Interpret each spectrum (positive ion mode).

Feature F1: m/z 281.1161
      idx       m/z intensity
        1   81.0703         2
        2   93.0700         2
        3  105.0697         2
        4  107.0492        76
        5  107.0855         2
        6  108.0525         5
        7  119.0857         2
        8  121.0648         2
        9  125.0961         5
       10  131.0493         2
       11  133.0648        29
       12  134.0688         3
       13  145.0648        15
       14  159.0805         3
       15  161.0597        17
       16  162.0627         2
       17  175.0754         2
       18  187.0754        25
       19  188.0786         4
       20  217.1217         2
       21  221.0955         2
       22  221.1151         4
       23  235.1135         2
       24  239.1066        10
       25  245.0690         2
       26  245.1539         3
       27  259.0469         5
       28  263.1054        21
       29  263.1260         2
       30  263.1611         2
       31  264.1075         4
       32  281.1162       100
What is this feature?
Composition C18H17O3+; not identified further. Estimated probability 1.00. Retention time: 2.7 min.
Peak formulas, by exact mass: m/z 107.0492 C7H7O+ (loss of C11H10O2) | m/z 133.0648 C9H9O+ (loss of C9H8O2) | m/z 145.0648 C10H9O+ (loss of C8H8O2) | m/z 159.0805 C11H11O+ (loss of C7H6O2) | m/z 161.0597 C10H9O2+ (loss of C8H8O) | m/z 187.0754 C12H11O2+ (loss of C6H6O) | m/z 239.1066 C16H15O2+ (loss of C2H2O) | m/z 263.1054 C18H15O2+ (loss of H2O) | m/z 281.1162 C18H17O3+ precursor
Candidates, with the chance of each: 24% Enterolactone, O=C1OCC(Cc2cccc(O)c2)C1Cc1cccc(O)c1 as [M+H-H2O]+ | 9% O=CC(=Cc1ccc(O)cc1)CC=Cc1ccc(O)cc1 as [M+H]+ | 67% none of these

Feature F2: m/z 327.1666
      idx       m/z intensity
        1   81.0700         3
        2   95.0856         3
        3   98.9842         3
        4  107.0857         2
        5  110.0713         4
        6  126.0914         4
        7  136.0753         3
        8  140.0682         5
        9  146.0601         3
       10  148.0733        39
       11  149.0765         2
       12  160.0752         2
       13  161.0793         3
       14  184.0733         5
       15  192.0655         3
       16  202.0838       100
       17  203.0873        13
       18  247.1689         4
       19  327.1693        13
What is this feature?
Best ion formula, uncertain: C17H24N2NaO3+. Estimated probability 0.69. Retention time: 2.7 min.
Peak formulas, by exact mass: m/z 140.0682 C5H11NNaO2+ (loss of C12H13NO) | m/z 148.0733 C7H11NNaO+ (loss of C10H13NO2) | m/z 184.0733 C10H11NNaO+ (loss of C7H13NO2) | m/z 202.0838 C10H13NNaO2+ (loss of C7H11NO) | m/z 247.1689 C16H23O2+ (loss of CHN2NaO) | m/z 327.1693 C17H24N2NaO3+ precursor

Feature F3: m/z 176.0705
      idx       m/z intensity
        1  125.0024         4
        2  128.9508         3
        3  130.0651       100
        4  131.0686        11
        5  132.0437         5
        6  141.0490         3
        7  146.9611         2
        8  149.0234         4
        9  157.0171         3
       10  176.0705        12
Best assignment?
Ion C10H10NO2+, likely [M+H]+ of C10H9NO2; structure open. This scan alone may not settle the call. Estimated probability 0.92. Retention time: 2.7 min.
Peak formulas, by exact mass: m/z 130.0651 C9H8N+ (loss of CH2O2) | m/z 132.0437 C8H6NO+ (loss of C2H4O) | m/z 176.0705 C10H10NO2+ precursor
Candidates for C10H9NO2 [M+H]+, with the chance of each: 34% Indole-3-acetic acid, O=C(O)Cc1c[nH]c2ccccc12 | 4% 1,4-dihydroquinoline-4-carboxylic acid, O=C(O)C1C=CNc2ccccc21 | 3% 2-(1H-isoindol-1-yl)acetic acid, O=C(O)CC1N=Cc2ccccc21 | 59% none of these

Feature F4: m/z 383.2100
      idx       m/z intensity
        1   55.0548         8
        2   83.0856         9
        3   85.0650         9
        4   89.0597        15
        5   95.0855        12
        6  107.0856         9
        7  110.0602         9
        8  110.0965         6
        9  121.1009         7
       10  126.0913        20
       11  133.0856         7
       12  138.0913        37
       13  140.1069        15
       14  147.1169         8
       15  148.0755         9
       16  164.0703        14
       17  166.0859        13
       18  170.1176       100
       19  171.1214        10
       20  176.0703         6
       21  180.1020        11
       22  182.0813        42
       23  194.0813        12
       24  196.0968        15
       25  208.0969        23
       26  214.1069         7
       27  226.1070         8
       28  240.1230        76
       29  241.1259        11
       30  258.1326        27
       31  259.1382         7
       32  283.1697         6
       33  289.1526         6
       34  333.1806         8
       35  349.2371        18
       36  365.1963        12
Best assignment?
Low-mass fragments fit 147.1169 C11H15+, 110.0965 C7H12N+, 107.0856 C8H11+, 95.0855 C7H11+, 89.0597 C4H9O2+, 83.0856 C6H11+, 55.0548 C4H7+. Tentative formulas, best first: C18H31N4O3S+ 0.20. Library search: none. Retention time: 2.7 min.

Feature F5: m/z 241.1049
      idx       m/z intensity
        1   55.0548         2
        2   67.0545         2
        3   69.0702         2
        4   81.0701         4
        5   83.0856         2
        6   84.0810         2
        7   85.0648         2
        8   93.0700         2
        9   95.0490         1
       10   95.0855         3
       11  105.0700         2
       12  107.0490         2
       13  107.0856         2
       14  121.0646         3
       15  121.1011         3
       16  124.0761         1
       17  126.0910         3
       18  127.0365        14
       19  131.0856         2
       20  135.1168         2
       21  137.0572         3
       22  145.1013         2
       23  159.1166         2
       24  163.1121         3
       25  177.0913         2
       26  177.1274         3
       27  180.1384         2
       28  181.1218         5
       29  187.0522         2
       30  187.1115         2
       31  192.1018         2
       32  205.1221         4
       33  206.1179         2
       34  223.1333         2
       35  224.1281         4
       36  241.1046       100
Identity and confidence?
Low-mass fragments fit 131.0856 C10H11+, 105.0700 C8H9+, 95.0855 C7H11+, 84.0810 C5H10N+, 83.0856 C6H11+, 81.0701 C6H9+, 69.0702 C5H9+, 67.0545 C5H7+, 55.0548 C4H7+. No formula scored well. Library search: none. Retention time: 2.7 min.

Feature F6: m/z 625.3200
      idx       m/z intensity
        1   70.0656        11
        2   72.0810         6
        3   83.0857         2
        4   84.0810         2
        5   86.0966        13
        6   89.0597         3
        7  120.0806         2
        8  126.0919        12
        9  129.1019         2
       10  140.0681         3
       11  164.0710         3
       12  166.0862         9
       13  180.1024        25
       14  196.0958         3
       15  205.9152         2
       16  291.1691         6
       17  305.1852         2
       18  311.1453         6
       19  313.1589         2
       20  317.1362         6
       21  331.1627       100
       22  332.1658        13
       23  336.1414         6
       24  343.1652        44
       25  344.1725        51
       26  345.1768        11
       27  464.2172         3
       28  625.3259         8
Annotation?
Low-mass fragments fit 126.0919 C7H12NO+, 86.0966 C5H12N+, 72.0810 C4H10N+, 70.0656 C4H8N+. No formula scored well. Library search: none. Retention time: 2.8 min.

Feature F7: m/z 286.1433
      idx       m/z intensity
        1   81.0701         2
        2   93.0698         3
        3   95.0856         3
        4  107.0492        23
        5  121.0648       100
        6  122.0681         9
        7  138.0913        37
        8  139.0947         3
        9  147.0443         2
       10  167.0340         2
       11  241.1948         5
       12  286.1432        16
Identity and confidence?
Tentatively 3-(4-hydroxyphenyl)-N-[2-(4-hydroxyphenyl)ethyl]propanamide, O=C(CCc1ccc(O)cc1)NCCc1ccc(O)cc1 (C17H19NO3, [M+H]+). Estimated probability 0.69. Retention time: 2.8 min.
Peak formulas, by exact mass: m/z 107.0492 C7H7O+ (loss of C10H13NO2) | m/z 121.0648 C8H9O+ (loss of C9H11NO2) | m/z 138.0913 C8H12NO+ (loss of C9H8O2) | m/z 286.1432 C17H20NO3+ precursor
Candidates for C17H19NO3 [M+H]+, with the chance of each: 69% 3-(4-hydroxyphenyl)-N-[2-(4-hydroxyphenyl)ethyl]propanamide, O=C(CCc1ccc(O)cc1)NCCc1ccc(O)cc1 | 31% none of these

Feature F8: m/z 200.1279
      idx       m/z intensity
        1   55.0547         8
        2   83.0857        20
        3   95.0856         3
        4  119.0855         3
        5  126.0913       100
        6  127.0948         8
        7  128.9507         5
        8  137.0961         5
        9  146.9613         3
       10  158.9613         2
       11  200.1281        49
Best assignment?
Ion C10H18NO3+, likely [M+H]+ of C10H17NO3; structure open. Estimated probability 0.84. Retention time: 2.8 min.
Peak formulas, by exact mass: m/z 55.0547 C4H7+ (loss of C6H11NO3) | m/z 83.0857 C6H11+ (loss of C4H7NO3) | m/z 126.0913 C7H12NO+ (loss of C3H6O2) | m/z 137.0961 C9H13O+ (loss of CH5NO2) | m/z 200.1281 C10H18NO3+ precursor

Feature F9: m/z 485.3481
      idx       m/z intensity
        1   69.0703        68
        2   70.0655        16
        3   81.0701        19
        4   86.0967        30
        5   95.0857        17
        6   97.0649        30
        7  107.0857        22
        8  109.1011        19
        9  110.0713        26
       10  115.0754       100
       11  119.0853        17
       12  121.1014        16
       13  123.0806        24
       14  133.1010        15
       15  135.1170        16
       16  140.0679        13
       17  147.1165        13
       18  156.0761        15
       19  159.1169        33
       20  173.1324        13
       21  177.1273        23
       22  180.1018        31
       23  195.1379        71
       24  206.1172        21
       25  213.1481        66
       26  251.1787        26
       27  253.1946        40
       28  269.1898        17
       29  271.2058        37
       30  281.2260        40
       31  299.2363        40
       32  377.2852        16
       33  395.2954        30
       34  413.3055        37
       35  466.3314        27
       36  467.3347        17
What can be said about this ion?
Low-mass fragments fit 173.1324 C13H17+, 159.1169 C12H15+, 147.1165 C11H15+, 135.1170 C10H15+, 133.1010 C10H13+, 119.0853 C9H11+, 109.1011 C8H13+, 107.0857 C8H11+, 95.0857 C7H11+, 86.0967 C5H12N+, 81.0701 C6H9+, 70.0655 C4H8N+, 69.0703 C5H9+. Tentative formulas, best first: C28H45N4O3+ 0.32. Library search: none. Retention time: 2.8 min.

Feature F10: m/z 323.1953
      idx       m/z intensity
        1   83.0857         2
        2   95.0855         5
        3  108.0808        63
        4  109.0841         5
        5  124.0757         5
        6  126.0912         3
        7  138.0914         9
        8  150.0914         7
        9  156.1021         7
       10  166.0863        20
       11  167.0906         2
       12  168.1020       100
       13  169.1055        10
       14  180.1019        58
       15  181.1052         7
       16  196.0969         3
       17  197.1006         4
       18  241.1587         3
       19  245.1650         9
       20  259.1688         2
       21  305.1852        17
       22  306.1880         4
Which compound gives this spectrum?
Best ion formula, uncertain: C17H27N2O4+. Estimated probability 0.64. Retention time: 2.8 min.
Peak formulas, by exact mass: m/z 95.0855 C7H11+ | m/z 108.0808 C7H10N+ | m/z 124.0757 C7H10NO+ (loss of C10H17NO3) | m/z 138.0914 C8H12NO+ (loss of C9H15NO3) | m/z 150.0914 C9H12NO+ (loss of C8H15NO3) | m/z 156.1021 C8H14NO2+ (loss of C9H13NO2) | m/z 166.0863 C9H12NO2+ (loss of C8H15NO2) | m/z 168.1020 C9H14NO2+ (loss of C8H13NO2) | m/z 180.1019 C10H14NO2+ (loss of C7H13NO2) | m/z 245.1650 C15H21N2O+ (loss of C2H6O3) | m/z 305.1852 C17H25N2O3+ (loss of H2O)

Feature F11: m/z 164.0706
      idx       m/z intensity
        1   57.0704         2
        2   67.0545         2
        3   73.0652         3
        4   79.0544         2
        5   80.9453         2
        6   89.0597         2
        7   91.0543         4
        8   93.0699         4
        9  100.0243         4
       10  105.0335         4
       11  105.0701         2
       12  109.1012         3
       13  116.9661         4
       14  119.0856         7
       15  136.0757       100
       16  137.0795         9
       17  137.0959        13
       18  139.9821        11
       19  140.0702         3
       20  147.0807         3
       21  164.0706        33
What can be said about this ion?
Composition C9H10NO2+; not identified further. This scan alone may not settle the call. Estimated probability 0.98. Retention time: 2.8 min.
Peak formulas, by exact mass: m/z 91.0543 C7H7+ (loss of C2H3NO2) | m/z 93.0699 C7H9+ (loss of C2HNO2) | m/z 136.0757 C8H10NO+ (loss of CO) | m/z 164.0706 C9H10NO2+ precursor
Candidates for C9H11NO3 [M+H-H2O]+, with the chance of each: 13% Tyrosine, NC(Cc1ccc(O)cc1)C(=O)O | 87% none of these

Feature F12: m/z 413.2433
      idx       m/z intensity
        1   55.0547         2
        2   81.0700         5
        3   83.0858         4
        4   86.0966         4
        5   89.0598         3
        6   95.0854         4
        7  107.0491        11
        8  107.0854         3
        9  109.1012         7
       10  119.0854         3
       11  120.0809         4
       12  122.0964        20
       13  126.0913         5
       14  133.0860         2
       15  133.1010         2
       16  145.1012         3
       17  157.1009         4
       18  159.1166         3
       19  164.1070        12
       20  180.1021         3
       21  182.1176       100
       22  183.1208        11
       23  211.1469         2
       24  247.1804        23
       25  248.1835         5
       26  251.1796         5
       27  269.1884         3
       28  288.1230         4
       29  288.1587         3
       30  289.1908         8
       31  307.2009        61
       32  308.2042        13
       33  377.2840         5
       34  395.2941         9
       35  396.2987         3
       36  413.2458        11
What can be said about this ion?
Best ion formula, uncertain: C24H33N2O4+. Estimated probability 0.79. Retention time: 2.8 min.
Peak formulas, by exact mass: m/z 81.0700 C6H9+ | m/z 107.0491 C7H7O+ | m/z 109.1012 C8H13+ | m/z 120.0809 C8H10N+ | m/z 122.0964 C8H12N+ | m/z 126.0913 C7H12NO+ | m/z 164.1070 C10H14NO+ | m/z 182.1176 C10H16NO2+ | m/z 247.1804 C15H23N2O+ (loss of C9H10O3) | m/z 251.1796 C19H23+ (loss of C5H10N2O4) | m/z 289.1908 C17H25N2O2+ (loss of C7H8O2) | m/z 307.2009 C17H27N2O3+ (loss of C7H6O) | m/z 413.2458 C24H33N2O4+ precursor

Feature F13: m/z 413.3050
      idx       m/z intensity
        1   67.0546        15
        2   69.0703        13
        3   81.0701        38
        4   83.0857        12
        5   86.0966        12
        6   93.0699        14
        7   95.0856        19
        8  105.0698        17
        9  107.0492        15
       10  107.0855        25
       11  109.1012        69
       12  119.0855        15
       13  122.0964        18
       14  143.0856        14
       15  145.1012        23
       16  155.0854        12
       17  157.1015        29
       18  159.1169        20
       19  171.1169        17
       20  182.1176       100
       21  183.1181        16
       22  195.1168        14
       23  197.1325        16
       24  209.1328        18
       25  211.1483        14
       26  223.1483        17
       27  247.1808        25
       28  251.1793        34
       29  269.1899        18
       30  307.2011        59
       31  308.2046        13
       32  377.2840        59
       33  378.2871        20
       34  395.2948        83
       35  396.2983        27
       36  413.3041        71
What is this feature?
Neutral losses: H2O to 395.2948, 2 H2O to 377.2840. Low-mass fragments fit 171.1169 C13H15+, 159.1169 C12H15+, 157.1015 C12H13+, 155.0854 C12H11+, 145.1012 C11H13+, 143.0856 C11H11+, 122.0964 C8H12N+, 119.0855 C9H11+, 109.1012 C8H13+, 107.0855 C8H11+, 105.0698 C8H9+, 95.0856 C7H11+, 93.0699 C7H9+, 86.0966 C5H12N+, 83.0857 C6H11+, 81.0701 C6H9+, 69.0703 C5H9+, 67.0546 C5H7+. No formula scored well. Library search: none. Retention time: 2.8 min.

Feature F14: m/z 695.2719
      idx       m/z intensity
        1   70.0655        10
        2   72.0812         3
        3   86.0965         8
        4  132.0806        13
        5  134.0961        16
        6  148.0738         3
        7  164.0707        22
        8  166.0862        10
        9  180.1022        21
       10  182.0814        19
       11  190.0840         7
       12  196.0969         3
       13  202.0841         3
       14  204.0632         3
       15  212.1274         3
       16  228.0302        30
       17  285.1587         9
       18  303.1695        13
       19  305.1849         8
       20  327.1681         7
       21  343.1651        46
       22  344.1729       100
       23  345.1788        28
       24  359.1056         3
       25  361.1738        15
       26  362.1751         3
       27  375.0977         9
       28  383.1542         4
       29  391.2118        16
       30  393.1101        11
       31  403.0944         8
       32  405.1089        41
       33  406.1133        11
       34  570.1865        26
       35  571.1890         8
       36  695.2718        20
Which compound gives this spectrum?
Low-mass fragments fit 134.0961 C9H12N+, 132.0806 C9H10N+, 86.0965 C5H12N+, 70.0655 C4H8N+. No formula scored well. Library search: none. Retention time: 2.9 min.

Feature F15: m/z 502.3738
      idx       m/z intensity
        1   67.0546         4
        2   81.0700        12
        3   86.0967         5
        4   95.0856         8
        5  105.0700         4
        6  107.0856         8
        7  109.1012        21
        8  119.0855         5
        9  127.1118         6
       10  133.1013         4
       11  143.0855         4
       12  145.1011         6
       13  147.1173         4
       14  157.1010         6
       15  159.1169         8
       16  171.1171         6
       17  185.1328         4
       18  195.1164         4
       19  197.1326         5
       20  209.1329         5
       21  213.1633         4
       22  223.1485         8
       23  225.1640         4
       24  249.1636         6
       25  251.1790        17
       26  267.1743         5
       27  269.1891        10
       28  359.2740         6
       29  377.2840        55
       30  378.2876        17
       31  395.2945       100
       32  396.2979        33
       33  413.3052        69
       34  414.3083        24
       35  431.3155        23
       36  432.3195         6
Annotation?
Ion C27H52NO7+, likely [M+NH4]+ of C27H48O7; structure open. Retention time: 2.9 min.

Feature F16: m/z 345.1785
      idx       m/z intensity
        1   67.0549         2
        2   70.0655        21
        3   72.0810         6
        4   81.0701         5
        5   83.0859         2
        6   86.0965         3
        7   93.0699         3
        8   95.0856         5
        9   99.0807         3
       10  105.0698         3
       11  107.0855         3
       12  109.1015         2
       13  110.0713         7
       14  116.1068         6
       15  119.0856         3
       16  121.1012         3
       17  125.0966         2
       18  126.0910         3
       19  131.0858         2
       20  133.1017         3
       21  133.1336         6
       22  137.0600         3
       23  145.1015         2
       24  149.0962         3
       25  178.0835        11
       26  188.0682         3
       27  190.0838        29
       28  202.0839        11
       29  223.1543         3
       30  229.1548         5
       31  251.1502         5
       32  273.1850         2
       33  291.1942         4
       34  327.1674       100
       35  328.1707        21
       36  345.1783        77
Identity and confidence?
Best ion formula, uncertain: C14H25N4O6+. This spectrum alone may not be enough to confirm it. Estimated probability 0.59. Retention time: 2.9 min.
Peak formulas, by exact mass: m/z 70.0655 C4H8N+ | m/z 72.0810 C4H10N+ | m/z 81.0701 C6H9+ | m/z 95.0856 C7H11+ | m/z 110.0713 C5H8N3+ | m/z 116.1068 C6H14NO+ | m/z 133.1336 C6H17N2O+ | m/z 229.1548 C11H21N2O3+ (loss of C3H4N2O3) | m/z 327.1674 C14H23N4O5+ (loss of H2O) | m/z 345.1783 C14H25N4O6+ precursor

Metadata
Sample origin: Rattus norvegicus
MS platform: Q Exactive
Sample metadata: material: feces
Study: ONR RatStudy
Tags: Sleep Deprivation
Repository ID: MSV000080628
